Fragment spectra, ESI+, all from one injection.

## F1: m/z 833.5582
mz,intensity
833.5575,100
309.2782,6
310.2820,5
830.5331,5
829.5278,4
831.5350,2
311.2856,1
Composition C42H82NaO14+; not identified further. Another ion of the same compound would help confirm this. Retention time: 10.2 min.

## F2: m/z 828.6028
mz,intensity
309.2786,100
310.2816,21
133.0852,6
Tentatively CCCCCCCCC=CCCCCCCCC(=O)OCCOCCOCCOCCOCCOCCOCCOCCOCCOCCOCCOCCO or a related isomer (C42H82O14, [M+NH4]+). Retention time: 10.2 min.
Possible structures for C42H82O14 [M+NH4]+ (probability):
  CCCCCCCCC=CCCCCCCCC(=O)OCCOCCOCCOCCOCCOCCOCCOCCOCCOCCOCCOCCO, p=58%
  CCCCCCCCC=CCCCCCCCC(=O)C(O)COCCOCCOCCOCCOCCOCCOCCOCCOCCOCCOCCO, p=5%
  something else, p=37%
Assigned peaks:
  m/z 133.0852 C6H13O3+
  m/z 309.2786 C20H37O2+

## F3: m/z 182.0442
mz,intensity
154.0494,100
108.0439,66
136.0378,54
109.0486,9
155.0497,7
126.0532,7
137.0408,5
Tentative composition C8H8NO4+. This spectrum alone may not be enough to confirm it. Retention time: 10.4 min.
Assigned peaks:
  m/z 108.0439 C6H6NO+
  m/z 136.0378 C7H6NO2+
  m/z 154.0494 C7H8NO3+

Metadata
Acquired on: maXis
Run type: medium control
Extract: methanol-water (4:1)
Time: day 9
Medium: BHI broth, anaerobic
Project: C.acnes and S.aureus BHI coculture
Accession: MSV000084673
